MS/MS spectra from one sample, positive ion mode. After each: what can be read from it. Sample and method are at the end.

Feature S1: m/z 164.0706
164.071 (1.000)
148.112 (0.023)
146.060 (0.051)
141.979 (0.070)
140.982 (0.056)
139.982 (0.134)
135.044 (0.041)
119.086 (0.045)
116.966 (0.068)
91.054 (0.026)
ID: Precursor loses H2O to 146.060. Assigned ions: 146.060 C9H8NO+, 135.044 C8H7O2+. Tentative composition C9H10NO2+. May be an in-source fragment. tR 2.2 min.

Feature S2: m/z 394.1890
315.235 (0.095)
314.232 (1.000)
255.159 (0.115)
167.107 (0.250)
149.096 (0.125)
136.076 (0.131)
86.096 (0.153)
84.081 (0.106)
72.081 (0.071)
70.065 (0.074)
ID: Precursor loses SO3 to 314.232. Small ions: 149.096 C10H13O+, 136.076 C8H10NO+, 86.096 C5H12N+, 84.081 C5H10N+, 70.065 C4H8N+. Formula candidates: C17H32NO7S+ (score 0.33, explains 85%). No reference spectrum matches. tR 2.2 min.

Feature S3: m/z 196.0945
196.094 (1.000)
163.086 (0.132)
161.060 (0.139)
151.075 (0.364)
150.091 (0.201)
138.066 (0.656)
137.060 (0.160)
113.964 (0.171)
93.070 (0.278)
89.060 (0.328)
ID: Tentative composition C8H15NNaO3+. This ion alone may not settle the call. tR 2.0 min.

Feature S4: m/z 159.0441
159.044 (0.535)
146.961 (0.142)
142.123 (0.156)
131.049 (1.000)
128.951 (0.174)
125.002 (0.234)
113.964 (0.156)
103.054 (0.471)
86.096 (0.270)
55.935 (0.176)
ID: Precursor loses CO to 131.049. Small ions: 103.054 C8H7+. No formula scored well. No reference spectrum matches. tR 2.2 min.

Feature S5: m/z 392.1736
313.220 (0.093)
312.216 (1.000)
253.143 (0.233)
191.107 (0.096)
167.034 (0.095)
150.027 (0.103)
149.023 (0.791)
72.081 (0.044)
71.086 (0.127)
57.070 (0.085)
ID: Precursor loses SO3 to 312.216. Small ions: 71.086 C5H11+, 57.070 C4H9+. Formula candidates: C17H30NO7S+ (score 0.31, explains 84%). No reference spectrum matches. tR 2.0 min.

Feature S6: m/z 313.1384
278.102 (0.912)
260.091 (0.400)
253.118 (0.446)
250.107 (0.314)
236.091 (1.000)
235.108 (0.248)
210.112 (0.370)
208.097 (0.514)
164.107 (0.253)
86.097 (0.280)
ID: Precursor loses H2O + NH3 to 278.102, C2H4O2 to 253.118. Fragments: 278.102 C14H16NO5+, 253.118 C12H17N2O4+, 236.091 C12H14NO4+, 208.097 C11H14NO3+. Tentative composition C14H21N2O6+. tR 2.3 min.

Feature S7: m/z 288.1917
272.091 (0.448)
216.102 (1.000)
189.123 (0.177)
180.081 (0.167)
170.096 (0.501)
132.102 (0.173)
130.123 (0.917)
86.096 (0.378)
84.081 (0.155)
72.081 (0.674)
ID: Likely formula C13H25N3O4 ([M+H]+, ion C13H26N3O4+). A better scan would help confirm this. tR 2.2 min.
Candidates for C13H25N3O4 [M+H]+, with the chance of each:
- Val-Gly-Ile, CCC(C)C(NC(=O)CNC(=O)C(N)C(C)C)C(=O)O (0.26)
- Val-Gly-Leu, CC(C)CC(NC(=O)CNC(=O)C(N)C(C)C)C(=O)O (0.06)
- other (0.68)

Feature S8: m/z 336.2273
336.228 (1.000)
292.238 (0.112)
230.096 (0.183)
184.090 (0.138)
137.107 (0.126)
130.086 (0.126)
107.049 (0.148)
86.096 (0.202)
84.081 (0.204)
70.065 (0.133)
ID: Precursor loses CO2 to 292.238. Tentative composition C18H30N3O3+. This ion alone may not settle the call. tR 2.3 min.

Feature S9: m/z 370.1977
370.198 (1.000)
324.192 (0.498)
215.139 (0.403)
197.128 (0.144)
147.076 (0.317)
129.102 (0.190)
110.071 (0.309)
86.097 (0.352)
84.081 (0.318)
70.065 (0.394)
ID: Precursor loses CH2O2 to 324.192. Tentative composition C17H28N3O6+. This ion alone may not settle the call. tR 2.1 min.

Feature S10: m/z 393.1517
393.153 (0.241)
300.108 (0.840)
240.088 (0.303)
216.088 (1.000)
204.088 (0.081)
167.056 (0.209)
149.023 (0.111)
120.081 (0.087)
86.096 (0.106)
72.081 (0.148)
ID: Peaks explained: 300.108 C14H14N5O3+, 216.088 C10H10N5O+. Tentatively COC(=O)NC(C(=O)OC)C(O)Cc1c(C)nc2n(C)c3nc[nH]c3c(=O)n12 (C16H20N6O6, [M+H]+). Class: Carboxylic acids and derivatives. tR 2.5 min.
Candidates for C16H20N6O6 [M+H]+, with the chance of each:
- COC(=O)NC(C(=O)OC)C(O)Cc1c(C)nc2n(C)c3nc[nH]c3c(=O)n12 (0.64)
- COC(=O)NC(CC(O)c1c(C)nc2n(C)c3nc[nH]c3c(=O)n12)C(=O)OC (in silico) (0.03)
- other (0.33)

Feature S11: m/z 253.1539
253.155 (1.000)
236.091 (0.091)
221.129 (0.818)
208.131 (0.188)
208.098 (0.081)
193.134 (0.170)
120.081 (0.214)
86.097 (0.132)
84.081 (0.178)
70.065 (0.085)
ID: Precursor loses CH4O to 221.129, C2H4O2 to 193.134. Fragments: 221.129 C12H17N2O2+, 120.081 C8H10N+. Tentative composition C13H21N2O3+. May be an in-source fragment. tR 2.4 min.

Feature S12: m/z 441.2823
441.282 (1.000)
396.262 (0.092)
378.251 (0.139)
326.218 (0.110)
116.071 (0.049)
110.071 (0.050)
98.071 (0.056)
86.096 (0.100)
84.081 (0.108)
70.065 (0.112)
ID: Precursor loses CH3NO to 396.262. Small ions: 110.071 C5H8N3+, 98.071 C4H8N3+, 86.096 C5H12N+, 84.081 C5H10N+, 70.065 C4H8N+. Formula candidates: C20H37N6O5+ (score 0.14, explains 100%). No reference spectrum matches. tR 2.0 min.

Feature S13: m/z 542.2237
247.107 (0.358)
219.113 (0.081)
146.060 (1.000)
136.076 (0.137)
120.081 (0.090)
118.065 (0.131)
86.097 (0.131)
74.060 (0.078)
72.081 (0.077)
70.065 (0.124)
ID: Small ions: 136.076 C8H10NO+, 120.081 C8H10N+, 118.065 C8H8N+, 86.097 C5H12N+, 70.065 C4H8N+. No formula scored well. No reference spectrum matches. tR 2.7 min.

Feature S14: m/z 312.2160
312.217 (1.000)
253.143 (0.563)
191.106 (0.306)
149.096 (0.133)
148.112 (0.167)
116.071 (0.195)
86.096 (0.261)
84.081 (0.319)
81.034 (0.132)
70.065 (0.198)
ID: Precursor loses C3H9N to 253.143. Fragment formulas: 253.143 C14H21O4+, 86.096 C5H12N+, 84.081 C5H10N+, 70.065 C4H8N+. Likely formula C17H30NO4 ([M]+, ion C17H30NO4+). tR 2.0 min.

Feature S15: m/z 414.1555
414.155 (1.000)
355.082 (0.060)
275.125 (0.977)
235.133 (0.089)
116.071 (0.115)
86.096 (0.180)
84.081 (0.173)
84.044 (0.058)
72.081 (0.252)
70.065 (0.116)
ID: Small ions: 116.071 C5H10NO2+, 86.096 C5H12N+, 84.081 C5H10N+, 72.081 C4H10N+, 70.065 C4H8N+. No formula scored well. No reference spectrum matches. tR 2.1 min.

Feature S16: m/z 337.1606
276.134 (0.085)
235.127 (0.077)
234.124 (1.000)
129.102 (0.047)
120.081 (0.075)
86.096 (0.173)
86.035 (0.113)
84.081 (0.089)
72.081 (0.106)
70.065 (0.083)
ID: Likely metal adduct ion. tR 2.0 min.

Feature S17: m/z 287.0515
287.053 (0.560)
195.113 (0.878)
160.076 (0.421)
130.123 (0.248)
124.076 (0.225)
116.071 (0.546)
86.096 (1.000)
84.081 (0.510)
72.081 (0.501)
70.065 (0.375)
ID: Small ions: 86.096 C5H12N+, 84.081 C5H10N+, 72.081 C4H10N+, 70.065 C4H8N+. Formula candidates: C11H15N2O3S2+ (score 0.25, explains 87%). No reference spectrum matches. tR 2.6 min.

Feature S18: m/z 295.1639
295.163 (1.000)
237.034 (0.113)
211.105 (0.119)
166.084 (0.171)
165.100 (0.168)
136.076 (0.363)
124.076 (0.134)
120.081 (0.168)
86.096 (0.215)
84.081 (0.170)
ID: Assigned ions: 136.076 C8H10NO+, 120.081 C8H10N+, 86.096 C5H12N+, 84.081 C5H10N+. Likely formula C15H22N2O4 ([M+H]+, ion C15H23N2O4+). tR 2.6 min.

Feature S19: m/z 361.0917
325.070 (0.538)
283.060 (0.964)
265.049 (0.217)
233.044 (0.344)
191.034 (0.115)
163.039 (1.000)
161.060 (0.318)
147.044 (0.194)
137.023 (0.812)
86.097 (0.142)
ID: Precursor loses 2 H2O to 325.070. Small ions: 86.097 C5H12N+. No formula scored well. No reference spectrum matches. tR 2.1 min.

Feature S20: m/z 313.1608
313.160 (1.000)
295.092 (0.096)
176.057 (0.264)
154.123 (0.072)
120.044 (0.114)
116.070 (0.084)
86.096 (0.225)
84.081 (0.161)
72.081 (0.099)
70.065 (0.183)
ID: Small ions: 116.070 C5H10NO2+, 86.096 C5H12N+, 84.081 C5H10N+, 72.081 C4H10N+, 70.065 C4H8N+. No formula scored well. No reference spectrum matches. tR 2.4 min.

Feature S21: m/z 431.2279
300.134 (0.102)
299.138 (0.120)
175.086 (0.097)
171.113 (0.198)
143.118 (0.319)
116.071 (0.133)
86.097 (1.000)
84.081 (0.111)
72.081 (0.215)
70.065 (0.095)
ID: Small ions: 171.113 C8H15N2O2+, 143.118 C7H15N2O+, 116.071 C5H10NO2+, 86.097 C5H12N+, 72.081 C4H10N+. Formula candidates: C22H31N4O5+ (score 0.32, explains 100%). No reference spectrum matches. tR 2.2 min.

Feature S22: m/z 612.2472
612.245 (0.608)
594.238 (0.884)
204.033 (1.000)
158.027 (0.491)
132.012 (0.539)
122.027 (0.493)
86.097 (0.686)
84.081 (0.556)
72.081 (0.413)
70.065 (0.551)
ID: Precursor loses H2O to 594.238. Small ions: 86.097 C5H12N+, 84.081 C5H10N+, 72.081 C4H10N+, 70.065 C4H8N+. Formula candidates: C35H35FN3O6+ (score 0.46, explains 100%); C36H33F3N3O3+ (score 0.46, explains 100%). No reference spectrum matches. tR 2.7 min.

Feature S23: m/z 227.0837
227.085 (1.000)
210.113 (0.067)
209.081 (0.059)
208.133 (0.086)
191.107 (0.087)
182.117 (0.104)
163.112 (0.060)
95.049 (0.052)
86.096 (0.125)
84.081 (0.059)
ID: Precursor loses HCl to 191.107. Small ions: 163.112 C11H15O+, 95.049 C6H7O+, 86.096 C5H12N+, 84.081 C5H10N+. No formula scored well. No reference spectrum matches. tR 2.3 min.

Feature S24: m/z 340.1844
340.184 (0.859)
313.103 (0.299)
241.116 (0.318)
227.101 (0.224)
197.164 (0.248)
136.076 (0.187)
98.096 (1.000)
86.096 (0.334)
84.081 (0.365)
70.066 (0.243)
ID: Tentative composition C14H27N3NaO5+. This spectrum alone may not be enough to confirm it. tR 2.0 min.

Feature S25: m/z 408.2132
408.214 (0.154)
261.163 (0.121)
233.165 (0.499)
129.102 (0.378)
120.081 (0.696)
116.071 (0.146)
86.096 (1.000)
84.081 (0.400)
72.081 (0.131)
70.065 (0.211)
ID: Peaks explained: 233.165 C14H21N2O+, 120.081 C8H10N+, 86.096 C5H12N+. [M+H]+ of C20H29N3O6; a weak lead is Leu-Phe-Glu, CC(C)CC(N)C(=O)NC(Cc1ccccc1)C(=O)NC(CCC(=O)O)C(=O)O or something close to it. tR 2.2 min.
Candidates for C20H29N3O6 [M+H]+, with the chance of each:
- Ile-Phe-Glu, CCC(C)C(N)C(=O)NC(Cc1ccccc1)C(=O)NC(CCC(=O)O)C(=O)O (0.17)
- Leu-Phe-Glu, CC(C)CC(N)C(=O)NC(Cc1ccccc1)C(=O)NC(CCC(=O)O)C(=O)O (0.12)
- other (0.71)

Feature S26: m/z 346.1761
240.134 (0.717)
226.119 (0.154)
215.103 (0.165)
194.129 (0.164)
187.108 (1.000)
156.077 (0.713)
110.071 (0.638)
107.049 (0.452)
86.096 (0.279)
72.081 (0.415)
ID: Main product ions: 240.134 C11H18N3O3+, 187.108 C8H15N2O3+, 156.077 C6H10N3O2+, 110.071 C5H8N3+, 107.049 C7H7O+, 72.081 C4H10N+. Tentative composition C18H24N3O4+. tR 2.1 min.

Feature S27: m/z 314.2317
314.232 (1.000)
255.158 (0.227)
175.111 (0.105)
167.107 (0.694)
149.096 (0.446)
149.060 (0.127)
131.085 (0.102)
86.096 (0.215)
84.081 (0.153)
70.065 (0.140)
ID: Precursor loses C3H9N to 255.158. Main product ions: 255.158 C14H23O4+, 167.107 C10H15O2+, 149.096 C10H13O+. Tentative composition C17H32NO4+. tR 2.2 min.

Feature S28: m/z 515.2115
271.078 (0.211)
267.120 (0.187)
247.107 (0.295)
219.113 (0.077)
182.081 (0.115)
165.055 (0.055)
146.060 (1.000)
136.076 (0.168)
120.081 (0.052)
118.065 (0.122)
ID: Small ions: 136.076 C8H10NO+, 120.081 C8H10N+, 118.065 C8H8N+. No formula scored well. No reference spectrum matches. tR 2.7 min.

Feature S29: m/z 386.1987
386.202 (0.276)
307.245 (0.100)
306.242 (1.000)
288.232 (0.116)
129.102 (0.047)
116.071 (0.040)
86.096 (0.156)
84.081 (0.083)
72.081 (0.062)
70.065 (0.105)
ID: Precursor loses SO3 to 306.242. Formula candidates: C19H32NO5S+ (score 0.56, explains 72%). If C19H32NO5S+: fragments: 306.242 C19H32NO2+, 288.232 C19H30NO+, 86.096 C5H12N+, 84.081 C5H10N+, 72.081 C4H10N+, 70.065 C4H8N+. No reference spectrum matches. tR 2.4 min.

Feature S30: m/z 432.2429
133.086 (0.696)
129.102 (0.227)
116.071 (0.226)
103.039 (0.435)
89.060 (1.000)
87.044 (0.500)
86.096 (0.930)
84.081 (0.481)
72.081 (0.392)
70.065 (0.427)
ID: Small ions: 103.039 C4H7O3+, 89.060 C4H9O2+, 87.044 C4H7O2+, 86.096 C5H12N+, 84.081 C5H10N+. Formula candidates: C21H38NO6S+ (score 0.08, explains 92%). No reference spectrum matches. tR 2.4 min.

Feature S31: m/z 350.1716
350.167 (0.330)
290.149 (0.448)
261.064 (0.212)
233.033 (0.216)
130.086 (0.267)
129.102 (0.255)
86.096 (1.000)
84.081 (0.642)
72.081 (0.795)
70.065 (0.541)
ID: Peaks explained: 86.096 C5H12N+, 84.081 C5H10N+, 72.081 C4H10N+. Tentative composition C17H24N3O5+. tR 2.6 min.

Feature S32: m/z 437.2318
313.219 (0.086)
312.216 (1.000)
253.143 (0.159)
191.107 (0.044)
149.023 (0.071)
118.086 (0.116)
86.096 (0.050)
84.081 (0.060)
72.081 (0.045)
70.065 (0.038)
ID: Small ions: 118.086 C5H12NO2+, 84.081 C5H10N+. No formula scored well. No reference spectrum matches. tR 2.0 min.

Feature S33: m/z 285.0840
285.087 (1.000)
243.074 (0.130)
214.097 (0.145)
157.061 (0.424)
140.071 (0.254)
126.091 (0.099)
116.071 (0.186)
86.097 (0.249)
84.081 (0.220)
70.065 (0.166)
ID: Precursor loses C2H2O to 243.074. Small ions: 157.061 C6H9N2O3+, 140.071 C7H10NO2+, 116.071 C5H10NO2+, 86.097 C5H12N+, 84.081 C5H10N+. No formula scored well. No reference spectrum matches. tR 2.0 min.

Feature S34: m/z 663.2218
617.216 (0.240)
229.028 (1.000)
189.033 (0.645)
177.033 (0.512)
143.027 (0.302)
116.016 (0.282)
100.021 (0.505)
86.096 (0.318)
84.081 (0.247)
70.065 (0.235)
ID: Precursor loses CH2O2 to 617.216. Small ions: 86.096 C5H12N+, 84.081 C5H10N+, 70.065 C4H8N+. No formula scored well. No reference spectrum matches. tR 2.5 min.

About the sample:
Organism or sample type: Homo sapiens
Instrument: Q Exactive
Material: stool
Method: C18 RP UHPLC positive, Q Exactive
Treatment: stored dry (no buffer)
Project: Neurogerm Core buffer-stored samples.
Tags: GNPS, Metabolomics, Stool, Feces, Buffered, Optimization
